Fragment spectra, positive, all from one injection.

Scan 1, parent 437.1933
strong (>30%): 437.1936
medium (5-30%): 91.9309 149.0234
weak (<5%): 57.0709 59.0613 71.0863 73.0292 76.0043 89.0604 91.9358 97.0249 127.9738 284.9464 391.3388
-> By mass alone: 89.0604 C4H9O2+, 73.0292 C3H5O2+, 71.0863 C5H11+, 59.0613 C2H7N2+, 57.0709 C4H9+. Commonly read as 89.0604 (polyethylene glycol unit), though other structures fit. No formula scored well. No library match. Observed at 5.2 min.

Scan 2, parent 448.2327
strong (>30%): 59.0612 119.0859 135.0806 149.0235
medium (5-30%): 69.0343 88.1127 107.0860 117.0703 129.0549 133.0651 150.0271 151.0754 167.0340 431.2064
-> Likely formula C24H30O7 ([M+NH4]+, ion C24H34NO7+). Observed at 1.8 min.
Peak formulas, by exact mass: 69.0343: C4H5O+; 107.0860: C8H11+; 117.0703: C9H9+; 119.0859: C9H11+; 129.0549: C6H9O3+; 133.0651: C9H9O+; 135.0806: C9H11O+; 149.0235: C8H5O3+; 151.0754: C9H11O2+; 167.0340: C8H7O4+; 431.2064: C24H31O7+ (loss of NH3)

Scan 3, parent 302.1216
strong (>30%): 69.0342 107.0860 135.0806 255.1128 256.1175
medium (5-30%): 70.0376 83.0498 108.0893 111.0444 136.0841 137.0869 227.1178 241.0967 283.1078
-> Likely formula C16H16N2O4 ([M+H]+, ion C16H17N2O4+). The selected precursor is its M+1 isotope peak. Observed at 1.8 min.

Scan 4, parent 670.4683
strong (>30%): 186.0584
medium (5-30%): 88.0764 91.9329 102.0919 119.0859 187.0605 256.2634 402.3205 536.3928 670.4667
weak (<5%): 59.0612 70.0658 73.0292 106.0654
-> By mass alone: 119.0859 C9H11+, 88.0764 C4H10NO+. Tentative formulas, best first: C37H68NO7S+ 0.16. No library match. Observed at 3.7 min.

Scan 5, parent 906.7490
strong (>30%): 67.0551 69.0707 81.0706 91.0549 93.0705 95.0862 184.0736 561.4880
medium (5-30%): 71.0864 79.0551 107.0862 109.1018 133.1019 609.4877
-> By mass alone: 133.1019 C10H13+, 109.1018 C8H13+, 107.0862 C8H11+, 95.0862 C7H11+, 93.0705 C7H9+, 91.0549 C7H7+, 81.0706 C6H9+, 79.0551 C6H7+, 71.0864 C5H11+, 69.0707 C5H9+, 67.0551 C5H7+. Commonly read as 91.0549 (benzyl or tropylium), though other structures fit. No formula scored well. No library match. Observed at 15.7 min.

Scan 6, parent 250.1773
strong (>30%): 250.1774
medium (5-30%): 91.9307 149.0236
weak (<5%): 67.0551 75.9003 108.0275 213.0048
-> Composition C13H25NNaO2+; not identified further. Another ion of the same compound would help confirm this. Observed at 5.2 min.

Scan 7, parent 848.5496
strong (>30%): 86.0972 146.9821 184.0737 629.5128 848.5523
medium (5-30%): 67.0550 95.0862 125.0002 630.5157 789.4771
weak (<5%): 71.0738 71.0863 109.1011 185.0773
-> By mass alone: 95.0862 C7H11+, 86.0972 C5H12N+, 67.0550 C5H7+. No formula scored well. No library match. Observed at 12.0 min.

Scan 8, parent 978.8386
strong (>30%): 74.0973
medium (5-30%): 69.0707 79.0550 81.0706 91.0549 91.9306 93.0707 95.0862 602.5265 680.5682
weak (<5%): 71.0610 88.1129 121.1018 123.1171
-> By mass alone: 95.0862 C7H11+, 93.0707 C7H9+, 91.0549 C7H7+, 81.0706 C6H9+, 79.0550 C6H7+, 74.0973 C4H12N+, 69.0707 C5H9+. No formula scored well. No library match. Observed at 16.2 min.

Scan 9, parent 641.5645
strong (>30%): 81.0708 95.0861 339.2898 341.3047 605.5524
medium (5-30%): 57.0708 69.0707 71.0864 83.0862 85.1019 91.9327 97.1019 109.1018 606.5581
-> By mass alone: 109.1018 C8H13+, 97.1019 C7H13+, 95.0861 C7H11+, 85.1019 C6H13+, 83.0862 C6H11+, 81.0708 C6H9+, 71.0864 C5H11+, 69.0707 C5H9+, 57.0708 C4H9+. Tentative formulas, best first: C39H78O4P+ 0.09. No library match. Observed at 12.9 min.

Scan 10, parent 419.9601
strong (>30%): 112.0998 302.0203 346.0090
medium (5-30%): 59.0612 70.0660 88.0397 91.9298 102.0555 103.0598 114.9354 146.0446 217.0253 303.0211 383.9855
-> By mass alone: 102.0555 C4H8NO2+, 88.0397 C3H6NO2+, 70.0660 C4H8N+, 59.0612 C2H7N2+. No formula scored well. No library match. Observed at 1.6 min.

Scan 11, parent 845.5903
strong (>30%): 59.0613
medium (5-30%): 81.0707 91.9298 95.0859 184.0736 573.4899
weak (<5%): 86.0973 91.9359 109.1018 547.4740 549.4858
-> By mass alone: 95.0859 C7H11+, 81.0707 C6H9+, 59.0613 C2H7N2+. No formula scored well. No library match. Observed at 16.5 min.

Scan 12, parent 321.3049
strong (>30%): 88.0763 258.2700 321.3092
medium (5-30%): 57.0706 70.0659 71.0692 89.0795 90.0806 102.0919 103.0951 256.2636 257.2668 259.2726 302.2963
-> By mass alone: 88.0763 C4H10NO+, 70.0659 C4H8N+, 57.0706 C4H9+. Commonly read as 70.0659 (proline immonium), though other structures fit. No formula scored well. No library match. Observed at 2.3 min.

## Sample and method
Species: Homo sapiens
Acquired on: Q-Exactive
Preparation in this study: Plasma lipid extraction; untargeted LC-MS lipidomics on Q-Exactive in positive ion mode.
Clinical group: early-stage lung cancer
Method: positive mode LC-MS, Q-Exactive
Material: plasma
Project: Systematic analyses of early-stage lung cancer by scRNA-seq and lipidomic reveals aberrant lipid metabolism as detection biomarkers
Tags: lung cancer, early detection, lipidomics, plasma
